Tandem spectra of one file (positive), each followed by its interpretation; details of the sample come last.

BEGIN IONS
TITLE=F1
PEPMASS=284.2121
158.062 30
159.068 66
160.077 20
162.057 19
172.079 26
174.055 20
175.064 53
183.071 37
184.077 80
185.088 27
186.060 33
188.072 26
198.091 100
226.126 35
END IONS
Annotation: Probably not a sample metabolite as such: calcium adduct ion, CaC14H32N2O+. Eluted at 264 s.

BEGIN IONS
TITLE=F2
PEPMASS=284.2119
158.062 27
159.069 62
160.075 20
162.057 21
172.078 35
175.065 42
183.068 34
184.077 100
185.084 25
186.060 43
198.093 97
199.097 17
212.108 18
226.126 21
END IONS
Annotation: Probably not a sample metabolite as such: calcium adduct ion, CaC14H32N2O+. Eluted at 266 s.

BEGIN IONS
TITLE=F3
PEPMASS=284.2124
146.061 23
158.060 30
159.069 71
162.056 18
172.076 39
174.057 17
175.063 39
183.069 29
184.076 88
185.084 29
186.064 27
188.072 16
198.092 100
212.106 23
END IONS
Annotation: Probably not a sample metabolite as such: calcium adduct ion, CaC14H32N2O+. Eluted at 268 s.

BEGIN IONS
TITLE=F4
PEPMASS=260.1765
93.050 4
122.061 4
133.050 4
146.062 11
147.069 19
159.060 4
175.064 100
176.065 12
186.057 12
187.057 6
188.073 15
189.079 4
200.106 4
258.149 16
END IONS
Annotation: Probably not a sample metabolite as such: calcium adduct ion, CaC11H28N2O2+. Eluted at 270 s.

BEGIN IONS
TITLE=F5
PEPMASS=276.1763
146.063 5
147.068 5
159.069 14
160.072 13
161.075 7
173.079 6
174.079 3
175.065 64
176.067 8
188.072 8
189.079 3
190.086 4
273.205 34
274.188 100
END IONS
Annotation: Probably not a sample metabolite as such: calcium adduct ion, CaC16H28O+. Eluted at 270 s.

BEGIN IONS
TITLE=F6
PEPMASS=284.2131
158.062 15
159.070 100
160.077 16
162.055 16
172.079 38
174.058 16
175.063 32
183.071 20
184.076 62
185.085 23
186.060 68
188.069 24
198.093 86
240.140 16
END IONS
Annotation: Probably not a sample metabolite as such: calcium adduct ion, CaC14H32N2O+. Eluted at 272 s.

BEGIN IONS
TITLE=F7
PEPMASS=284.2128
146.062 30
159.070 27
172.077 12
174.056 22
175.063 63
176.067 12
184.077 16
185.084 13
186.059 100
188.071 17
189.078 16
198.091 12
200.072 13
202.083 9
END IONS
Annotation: Probably not a sample metabolite as such: calcium adduct ion, CaC14H32N2O+. Eluted at 274 s.

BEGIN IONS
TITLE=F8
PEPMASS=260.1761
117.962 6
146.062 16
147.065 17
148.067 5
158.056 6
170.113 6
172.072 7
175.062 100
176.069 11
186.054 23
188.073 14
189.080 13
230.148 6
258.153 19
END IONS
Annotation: Probably not a sample metabolite as such: calcium adduct ion, CaC11H28N2O2+. Eluted at 278 s.

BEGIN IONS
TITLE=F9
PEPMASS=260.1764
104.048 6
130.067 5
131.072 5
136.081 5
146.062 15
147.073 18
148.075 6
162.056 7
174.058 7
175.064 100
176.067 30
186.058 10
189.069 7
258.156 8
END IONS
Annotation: Probably not a sample metabolite as such: calcium adduct ion, CaC11H28N2O2+. Eluted at 280 s.

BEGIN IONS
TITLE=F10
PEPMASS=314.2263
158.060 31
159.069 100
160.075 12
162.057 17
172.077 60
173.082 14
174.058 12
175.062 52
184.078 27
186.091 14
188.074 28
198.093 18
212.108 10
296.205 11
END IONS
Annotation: Probably not a sample metabolite as such: calcium adduct ion, CaC17H33NNa+. Eluted at 282 s.

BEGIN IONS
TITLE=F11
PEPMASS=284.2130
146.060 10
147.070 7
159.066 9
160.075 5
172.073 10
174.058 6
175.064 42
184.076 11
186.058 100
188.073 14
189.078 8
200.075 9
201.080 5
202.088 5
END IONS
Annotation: Probably not a sample metabolite as such: calcium adduct ion, CaC14H32N2O+. Eluted at 282 s.

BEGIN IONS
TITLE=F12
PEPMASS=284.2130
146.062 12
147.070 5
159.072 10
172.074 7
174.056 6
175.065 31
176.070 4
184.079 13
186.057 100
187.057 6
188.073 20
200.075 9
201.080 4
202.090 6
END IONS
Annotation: Probably not a sample metabolite as such: calcium adduct ion, CaC14H32N2O+. Eluted at 284 s.

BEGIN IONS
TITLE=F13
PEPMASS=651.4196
85.033 6
93.068 10 C7H9+
111.045 5 C6H7O2+
111.119 7
129.054 5 C6H9O3+
135.116 24 C10H15+
153.128 100 C10H17O+
171.068 8
171.141 80
172.139 9
189.148 13 C10H21O3+
239.096 8
257.110 7
275.114 7 C12H19O7+
END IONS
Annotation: Best ion formula, uncertain: C36H59O10+. A better scan would help confirm this. Eluted at 285 s.

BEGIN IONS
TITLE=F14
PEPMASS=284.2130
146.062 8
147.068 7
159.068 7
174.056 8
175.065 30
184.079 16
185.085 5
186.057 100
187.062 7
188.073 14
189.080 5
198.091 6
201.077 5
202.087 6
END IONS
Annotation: Probably not a sample metabolite as such: calcium adduct ion, CaC14H32N2O+. Eluted at 287 s.

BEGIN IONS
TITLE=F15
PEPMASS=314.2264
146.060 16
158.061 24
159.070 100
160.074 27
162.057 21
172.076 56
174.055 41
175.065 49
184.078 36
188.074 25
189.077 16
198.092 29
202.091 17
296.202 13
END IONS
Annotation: Probably not a sample metabolite as such: calcium adduct ion, CaC17H33NNa+. Eluted at 289 s.

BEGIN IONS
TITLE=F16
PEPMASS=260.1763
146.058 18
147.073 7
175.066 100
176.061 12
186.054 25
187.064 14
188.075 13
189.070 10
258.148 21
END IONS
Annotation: Probably not a sample metabolite as such: calcium adduct ion, CaC11H28N2O2+. Eluted at 289 s.

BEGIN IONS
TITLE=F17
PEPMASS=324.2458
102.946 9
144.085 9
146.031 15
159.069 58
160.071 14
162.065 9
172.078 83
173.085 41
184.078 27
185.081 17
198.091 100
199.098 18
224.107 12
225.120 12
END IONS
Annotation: Probably not a sample metabolite as such: calcium adduct ion, CaC17H36N2O+. Eluted at 307 s.

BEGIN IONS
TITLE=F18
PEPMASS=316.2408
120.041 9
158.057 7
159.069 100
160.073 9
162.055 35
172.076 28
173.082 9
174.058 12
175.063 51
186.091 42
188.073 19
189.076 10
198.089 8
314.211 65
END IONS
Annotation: Probably not a sample metabolite as such: magnesium adduct ion, MgC16H33N2ONa+. Eluted at 311 s.

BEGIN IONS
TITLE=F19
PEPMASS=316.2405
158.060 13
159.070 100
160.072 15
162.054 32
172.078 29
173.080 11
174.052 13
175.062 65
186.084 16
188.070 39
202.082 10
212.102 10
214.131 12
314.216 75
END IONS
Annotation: Probably not a sample metabolite as such: calcium adduct ion, CaC15H36N2O2+. A better scan would help confirm this. Eluted at 313 s.

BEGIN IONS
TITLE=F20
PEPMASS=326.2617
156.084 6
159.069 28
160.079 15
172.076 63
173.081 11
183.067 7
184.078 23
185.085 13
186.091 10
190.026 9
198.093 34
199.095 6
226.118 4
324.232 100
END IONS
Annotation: Probably not a sample metabolite as such: calcium adduct ion, CaC17H38N2O+. Eluted at 314 s.

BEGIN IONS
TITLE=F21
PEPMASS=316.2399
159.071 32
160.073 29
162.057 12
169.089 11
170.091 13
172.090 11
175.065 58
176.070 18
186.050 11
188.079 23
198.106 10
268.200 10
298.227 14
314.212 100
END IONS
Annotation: Probably not a sample metabolite as such: calcium adduct ion, CaC15H36N2O2+. A better scan would help confirm this. Eluted at 320 s.

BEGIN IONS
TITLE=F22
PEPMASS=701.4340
211.127 14
221.155 12 C14H21O2+
239.166 19 C14H23O3+
275.115 11
315.109 100 C18H16N2NaO2+
333.115 24
409.289 94
410.289 18
503.237 83
504.244 14
555.350 37
556.378 15
680.168 12
698.436 11
END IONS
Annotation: Best ion formula, uncertain: C44H58N2NaO4+. This ion alone may not settle the call. Eluted at 322 s.

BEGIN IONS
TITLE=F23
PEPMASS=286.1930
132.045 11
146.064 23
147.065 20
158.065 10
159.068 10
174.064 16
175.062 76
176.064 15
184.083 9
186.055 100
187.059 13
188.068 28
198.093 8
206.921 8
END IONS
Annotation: Probably not a sample metabolite as such: calcium adduct ion, CaC17H28N+. Eluted at 334 s.

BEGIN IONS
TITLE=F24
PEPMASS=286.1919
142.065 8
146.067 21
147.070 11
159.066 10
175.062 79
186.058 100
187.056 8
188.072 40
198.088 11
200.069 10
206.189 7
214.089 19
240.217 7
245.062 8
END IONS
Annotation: Probably not a sample metabolite as such: calcium adduct ion, CaC17H28N+. Eluted at 417 s.

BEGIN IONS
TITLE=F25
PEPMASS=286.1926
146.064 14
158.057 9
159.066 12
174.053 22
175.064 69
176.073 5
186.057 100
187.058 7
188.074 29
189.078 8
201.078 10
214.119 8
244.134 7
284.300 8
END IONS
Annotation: Probably not a sample metabolite as such: calcium adduct ion, CaC17H28N+. Eluted at 426 s.

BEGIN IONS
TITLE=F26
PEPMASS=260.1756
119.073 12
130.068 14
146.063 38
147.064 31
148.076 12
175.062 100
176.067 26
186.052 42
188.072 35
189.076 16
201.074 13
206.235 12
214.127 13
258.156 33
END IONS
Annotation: Probably not a sample metabolite as such: calcium adduct ion, CaC11H28N2O2+. Eluted at 432 s.

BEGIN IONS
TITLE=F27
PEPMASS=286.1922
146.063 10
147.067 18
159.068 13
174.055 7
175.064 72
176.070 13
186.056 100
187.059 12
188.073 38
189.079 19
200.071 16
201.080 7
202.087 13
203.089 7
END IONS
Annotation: Probably not a sample metabolite as such: calcium adduct ion, CaC15H29NNa+. Eluted at 434 s.

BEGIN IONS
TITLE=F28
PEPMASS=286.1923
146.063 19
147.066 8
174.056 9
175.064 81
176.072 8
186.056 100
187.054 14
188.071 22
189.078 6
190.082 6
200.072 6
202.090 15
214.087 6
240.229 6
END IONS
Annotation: Probably not a sample metabolite as such: calcium adduct ion, CaC17H28N+. Eluted at 436 s.

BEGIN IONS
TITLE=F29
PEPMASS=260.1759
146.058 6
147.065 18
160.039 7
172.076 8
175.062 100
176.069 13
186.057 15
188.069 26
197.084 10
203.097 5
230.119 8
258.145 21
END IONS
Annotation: Probably not a sample metabolite as such: calcium adduct ion, CaC11H28N2O2+. Eluted at 455 s.

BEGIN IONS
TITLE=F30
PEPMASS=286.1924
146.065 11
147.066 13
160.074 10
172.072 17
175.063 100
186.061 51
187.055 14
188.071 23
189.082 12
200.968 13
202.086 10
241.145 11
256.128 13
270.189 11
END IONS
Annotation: Probably not a sample metabolite as such: calcium adduct ion, CaC13H30N2O2+. Eluted at 455 s.

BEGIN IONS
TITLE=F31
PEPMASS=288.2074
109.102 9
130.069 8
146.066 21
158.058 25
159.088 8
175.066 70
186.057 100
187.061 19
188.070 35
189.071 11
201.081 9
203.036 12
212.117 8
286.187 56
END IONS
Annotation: Probably not a sample metabolite as such: magnesium adduct ion, MgC14H29N2ONa+. Eluted at 500 s.

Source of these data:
Source: Pseudomonas aeruginosa
Mass spectrometer: microTOF LC
Study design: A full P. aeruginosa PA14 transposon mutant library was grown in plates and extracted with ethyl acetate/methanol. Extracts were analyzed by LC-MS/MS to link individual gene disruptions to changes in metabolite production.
Strain: PA14
Extract: ethyl acetate/methanol
Genotype: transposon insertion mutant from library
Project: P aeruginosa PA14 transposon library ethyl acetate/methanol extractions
